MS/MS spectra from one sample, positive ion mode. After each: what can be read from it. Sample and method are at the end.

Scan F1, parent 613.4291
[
89.0597; 1%,
309.2787; 2% C20H37O2+,
310.2847; 1%,
311.2912; 1%,
331.1736; 1% C14H28NaO7+,
613.4286; 100% C32H62NaO9+ (precursor)
]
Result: C32H62NaO9+; most likely C32H62O9 as [M+Na]+. No structure assigned. (p = 0.75). Elutes at 7.5 min.
Structure candidates for C32H62O9 [M+Na]+, most likely first: CCCCCCCCC=CCCCCCCCC(=O)OCCOCCOCCOCCOCCOCCOCCO (in silico) 0.19; other 0.81

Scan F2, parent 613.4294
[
215.1257; 1% C9H20NaO4+,
309.2797; 1% C20H37O2+,
311.2900; 1%,
331.1721; 1% C14H28NaO7+,
611.4227; 1%,
613.4280; 100%
]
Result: C32H62NaO9+; most likely C32H62O9 as [M+Na]+. No structure assigned. This scan alone may not settle the call. (p = 0.84). Elutes at 7.5 min.
Structure candidates for C32H62O9 [M+Na]+, most likely first: CCCCCCCCC=CCCCCCCCC(=O)OCCOCCOCCOCCOCCOCCOCCO (in silico) 0.16; other 0.84

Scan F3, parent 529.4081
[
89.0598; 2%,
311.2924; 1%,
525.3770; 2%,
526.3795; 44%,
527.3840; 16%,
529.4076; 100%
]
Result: Ion formula probably C30H57O7+. This ion alone may not settle the call. Elutes at 7.6 min.

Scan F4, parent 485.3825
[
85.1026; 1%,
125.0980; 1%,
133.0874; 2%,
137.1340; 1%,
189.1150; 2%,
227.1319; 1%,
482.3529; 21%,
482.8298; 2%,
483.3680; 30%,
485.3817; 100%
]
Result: Ion formula probably C26H54NaO6+. This scan alone may not settle the call. Elutes at 7.6 min.

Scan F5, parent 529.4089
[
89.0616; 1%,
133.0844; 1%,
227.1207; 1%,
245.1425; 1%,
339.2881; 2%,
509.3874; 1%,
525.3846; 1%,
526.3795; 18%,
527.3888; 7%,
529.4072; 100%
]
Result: Ion formula probably C28H58NaO7+. This ion alone may not settle the call. Elutes at 7.6 min.

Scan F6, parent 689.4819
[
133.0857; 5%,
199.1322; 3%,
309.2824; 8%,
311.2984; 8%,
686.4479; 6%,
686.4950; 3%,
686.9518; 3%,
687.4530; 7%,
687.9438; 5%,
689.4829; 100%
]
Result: Not annotated. Elutes at 7.7 min.

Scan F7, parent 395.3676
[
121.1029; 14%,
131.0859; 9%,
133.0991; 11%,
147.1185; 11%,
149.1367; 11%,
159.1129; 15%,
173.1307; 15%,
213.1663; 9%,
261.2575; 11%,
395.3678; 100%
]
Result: Ion formula probably C29H47+. Elutes at 7.7 min.

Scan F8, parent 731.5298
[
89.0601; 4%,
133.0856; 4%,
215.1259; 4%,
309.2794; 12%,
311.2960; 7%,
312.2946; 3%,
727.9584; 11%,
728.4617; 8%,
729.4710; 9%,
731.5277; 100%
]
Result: Small ions: 89.0601 C4H9O2+. Commonly read as 89.0601 (polyethylene glycol unit), though other structures fit. Elutes at 7.7 min.

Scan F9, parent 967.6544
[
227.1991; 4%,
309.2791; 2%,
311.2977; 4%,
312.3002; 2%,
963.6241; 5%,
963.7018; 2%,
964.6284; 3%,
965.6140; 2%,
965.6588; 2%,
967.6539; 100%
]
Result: Ion formula probably C48H96NaO17+. This ion alone may not settle the call. Elutes at 7.8 min.

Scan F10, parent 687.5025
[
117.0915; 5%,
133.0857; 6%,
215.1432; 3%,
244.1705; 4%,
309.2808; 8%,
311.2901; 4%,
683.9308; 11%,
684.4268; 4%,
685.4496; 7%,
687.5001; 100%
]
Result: Small ions: 117.0915 C6H13O2+. Elutes at 7.8 min.

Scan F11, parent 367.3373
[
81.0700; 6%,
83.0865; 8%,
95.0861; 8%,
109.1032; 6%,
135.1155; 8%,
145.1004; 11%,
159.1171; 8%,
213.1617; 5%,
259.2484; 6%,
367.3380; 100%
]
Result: Ion formula C27H43+; adduct and structure open. This scan alone may not settle the call. Elutes at 7.8 min.

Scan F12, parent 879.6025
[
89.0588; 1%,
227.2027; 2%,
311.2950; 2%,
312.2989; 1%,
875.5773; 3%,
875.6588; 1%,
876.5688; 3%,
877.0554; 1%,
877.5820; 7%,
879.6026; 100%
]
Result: Ion formula probably C44H88NaO15+. This ion alone may not settle the call. Elutes at 7.8 min.

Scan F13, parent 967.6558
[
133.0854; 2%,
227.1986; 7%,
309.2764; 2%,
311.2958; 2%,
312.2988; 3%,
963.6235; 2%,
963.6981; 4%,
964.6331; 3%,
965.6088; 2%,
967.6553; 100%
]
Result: Ion formula probably C48H96NaO17+. This ion alone may not settle the call. Elutes at 7.8 min.

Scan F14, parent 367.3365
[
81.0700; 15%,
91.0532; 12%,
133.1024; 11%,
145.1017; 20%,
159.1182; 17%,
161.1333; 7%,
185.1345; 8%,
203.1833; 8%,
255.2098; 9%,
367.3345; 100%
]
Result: [M+H-2H2O]+ of C27H46O2; a weak lead is cholest-5-ene-3beta,24-diol, CC(C)C(O)CCC(C)C1CCC2C3CC=C4CC(O)CCC4(C)C3CCC12C or something close to it. Elutes at 7.8 min.

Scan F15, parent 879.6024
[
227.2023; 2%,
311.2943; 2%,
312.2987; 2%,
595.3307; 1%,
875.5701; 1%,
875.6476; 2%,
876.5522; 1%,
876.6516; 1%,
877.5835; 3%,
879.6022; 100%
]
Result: Ion formula probably C44H88NaO15+. This ion alone may not settle the call. Elutes at 7.8 min.

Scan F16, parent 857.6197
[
89.0596; 9% C4H9O2+,
133.0867; 6%,
177.1121; 6%,
227.2023; 12%,
311.2954; 100% C20H39O2+,
312.3009; 23%,
853.5685; 10%,
854.5585; 13%,
855.5593; 7%,
857.6235; 13% C44H89O15+ (precursor)
]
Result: Ion formula probably C44H89O15+. (p = 0.61). Elutes at 7.8 min.
Structure candidates for C44H88O15 [M+H]+, most likely first: CCCCCCCCCCCCCCCCCC(=O)OCCOCCOCCOCCOCCOCCOCCOCCOCCOCCOCCOCCOCCO (in silico) 0.16; other 0.84

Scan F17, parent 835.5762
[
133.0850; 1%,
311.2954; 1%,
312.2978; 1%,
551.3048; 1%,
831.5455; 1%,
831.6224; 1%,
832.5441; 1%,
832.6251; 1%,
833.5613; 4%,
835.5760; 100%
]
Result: Ion formula probably C42H84NaO14+. This ion alone may not settle the call. Elutes at 7.8 min.

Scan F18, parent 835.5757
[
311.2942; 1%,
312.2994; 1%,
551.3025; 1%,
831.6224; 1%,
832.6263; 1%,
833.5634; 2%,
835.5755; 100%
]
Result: Ion formula probably C42H84NaO14+. This ion alone may not settle the call. Elutes at 7.8 min.

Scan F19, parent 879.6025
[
227.2007; 5% C14H27O2+,
309.2744; 1%,
311.2952; 2% C20H39O2+,
312.3022; 1%,
595.3282; 1% C26H52NaO13+,
875.5565; 1%,
875.6609; 1%,
876.5859; 1%,
877.5943; 2%,
879.6016; 100%
]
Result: C44H88NaO15+; most likely C44H88O15 as [M+Na]+. No structure assigned. This ion alone may not settle the call. (p = 0.78). Elutes at 7.8 min.

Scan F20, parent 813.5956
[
89.0591; 6% C4H9O2+,
133.0860; 9%,
227.2027; 6%,
311.2957; 100% C20H39O2+,
312.2995; 19%,
809.5388; 8%,
810.5396; 7%,
811.5336; 5%,
812.0125; 4%,
813.5931; 15% C42H85O14+ (precursor)
]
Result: [M+H]+ of C42H84O14; a weak lead is CCCCCCCCCCCCCCCCCC(=O)OCCOCCOCCOCCOCCOCCOCCOCCOCCOCCOCCOCCO or something close to it. (p = 0.60). Elutes at 7.8 min.
Structure candidates for C42H84O14 [M+H]+, most likely first: CCCCCCCCCCCCCCCCCC(=O)OCCOCCOCCOCCOCCOCCOCCOCCOCCOCCOCCOCCO 0.60; CCCCCCCCC(CCCCCCCC)C(=O)OCCOCCOCCOCCOCCOCCOCCOCCOCCOCCOCCOCCO 0.03; other 0.37

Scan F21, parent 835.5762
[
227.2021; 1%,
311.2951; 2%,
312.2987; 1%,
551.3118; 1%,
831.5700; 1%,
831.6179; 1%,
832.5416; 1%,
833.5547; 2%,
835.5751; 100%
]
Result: Ion formula probably C42H84NaO14+. This ion alone may not settle the call. Elutes at 7.8 min.

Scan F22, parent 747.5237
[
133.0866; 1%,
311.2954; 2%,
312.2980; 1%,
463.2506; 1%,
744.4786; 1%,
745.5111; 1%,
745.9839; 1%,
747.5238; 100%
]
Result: Ion formula probably C38H76NaO12+. This scan alone may not settle the call. Elutes at 7.8 min.

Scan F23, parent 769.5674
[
89.0600; 4%,
133.0849; 8%,
177.1084; 3%,
221.1397; 2%,
227.2004; 2%,
311.2961; 100% C20H39O2+,
312.2990; 18%,
766.5231; 3%,
767.5010; 4%,
769.5718; 14% C40H81O13+ (precursor)
]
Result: [M+H]+ of C40H80O13; a weak lead is CCCCCCCCCCCCCCCCCC(=O)OCCOCCOCCOCCOCCOCCOCCOCCOCCOCCOCCO or something close to it. (p = 0.66). Elutes at 7.8 min.
Structure candidates for C40H80O13 [M+H]+, most likely first: CCCCCCCCCCCCCCCCCC(=O)OCCOCCOCCOCCOCCOCCOCCOCCOCCOCCOCCO 0.66; other 0.34

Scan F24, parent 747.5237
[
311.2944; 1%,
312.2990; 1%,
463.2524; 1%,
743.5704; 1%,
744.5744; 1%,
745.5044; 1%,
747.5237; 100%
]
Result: Ion formula probably C38H76NaO12+. Elutes at 7.9 min.

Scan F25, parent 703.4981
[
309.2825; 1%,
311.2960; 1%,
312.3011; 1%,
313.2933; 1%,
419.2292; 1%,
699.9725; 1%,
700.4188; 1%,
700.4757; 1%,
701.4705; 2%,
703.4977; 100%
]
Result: Ion formula probably C36H72NaO11+. This scan alone may not settle the call. Elutes at 7.9 min.

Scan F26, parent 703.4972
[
311.2954; 1% C20H39O2+,
312.2978; 1%,
419.2245; 1% C18H36NaO9+,
703.4969; 100% C36H72NaO11+ (precursor)
]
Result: [M+Na]+ of C36H72O11; a weak lead is CCCCCCCCCCCCCCCCCC(=O)OCCOCCOCCOCCOCCOCCOCCOCCOCCO or something close to it. (p = 0.51). Elutes at 7.9 min.
Structure candidates for C36H72O11 [M+Na]+, most likely first: CCCCCCCCCCCCCCCCCC(=O)OCCOCCOCCOCCOCCOCCOCCOCCOCCO 0.51; other 0.49

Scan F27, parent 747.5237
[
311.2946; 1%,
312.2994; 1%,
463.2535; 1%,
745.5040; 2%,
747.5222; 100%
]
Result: Ion formula probably C38H76NaO12+. This scan alone may not settle the call. Elutes at 7.9 min.

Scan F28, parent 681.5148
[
89.0594; 4% C4H9O2+,
133.0856; 5%,
177.1133; 5%,
311.2945; 100% C20H39O2+,
312.2976; 23%,
678.4528; 3%,
679.4434; 5%,
681.5107; 10% C36H73O11+ (precursor)
]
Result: [M+H]+ of C36H72O11; a weak lead is CCCCCCCCCCCCCCCCCC(=O)OCCOCCOCCOCCOCCOCCOCCOCCOCCO or something close to it. Likely class: Fatty Acyls. (p = 0.68). Elutes at 7.9 min.
Structure candidates for C36H72O11 [M+H]+, most likely first: CCCCCCCCCCCCCCCCCC(=O)OCCOCCOCCOCCOCCOCCOCCOCCOCCO 0.68; other 0.32

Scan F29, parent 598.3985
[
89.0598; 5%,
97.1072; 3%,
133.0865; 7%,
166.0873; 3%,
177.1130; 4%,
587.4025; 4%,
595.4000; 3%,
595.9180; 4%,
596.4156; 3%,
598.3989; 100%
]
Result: Small ions: 89.0598 C4H9O2+. Commonly read as 89.0598 (polyethylene glycol unit), though other structures fit. Elutes at 8.0 min.

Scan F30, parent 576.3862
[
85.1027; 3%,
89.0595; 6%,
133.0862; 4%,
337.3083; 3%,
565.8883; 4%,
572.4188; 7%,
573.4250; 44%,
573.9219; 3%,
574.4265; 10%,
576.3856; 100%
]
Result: Small ions: 89.0595 C4H9O2+. Elutes at 8.0 min.

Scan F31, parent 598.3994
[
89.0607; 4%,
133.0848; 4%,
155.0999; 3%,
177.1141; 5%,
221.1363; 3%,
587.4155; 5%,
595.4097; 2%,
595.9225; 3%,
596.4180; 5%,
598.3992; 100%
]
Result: No confident match or formula. Elutes at 8.0 min.

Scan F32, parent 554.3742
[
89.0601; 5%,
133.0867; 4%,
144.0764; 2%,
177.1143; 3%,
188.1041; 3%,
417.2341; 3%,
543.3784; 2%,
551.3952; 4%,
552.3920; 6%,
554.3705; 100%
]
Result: Small ions: 144.0764 C5H10N3O2+, 89.0601 C4H9O2+. Commonly read as 89.0601 (polyethylene glycol unit), though other structures fit. Elutes at 8.0 min.

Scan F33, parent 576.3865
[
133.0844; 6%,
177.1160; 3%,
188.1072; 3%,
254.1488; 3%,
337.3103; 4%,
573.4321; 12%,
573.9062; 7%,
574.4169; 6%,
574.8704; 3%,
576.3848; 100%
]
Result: Unassigned. Elutes at 8.1 min.

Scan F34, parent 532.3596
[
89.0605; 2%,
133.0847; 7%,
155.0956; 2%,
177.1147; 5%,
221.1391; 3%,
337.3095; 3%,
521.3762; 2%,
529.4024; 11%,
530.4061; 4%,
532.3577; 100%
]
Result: Small ions: 89.0605 C4H9O2+. Commonly read as 89.0605 (polyethylene glycol unit), though other structures fit. Elutes at 8.1 min.
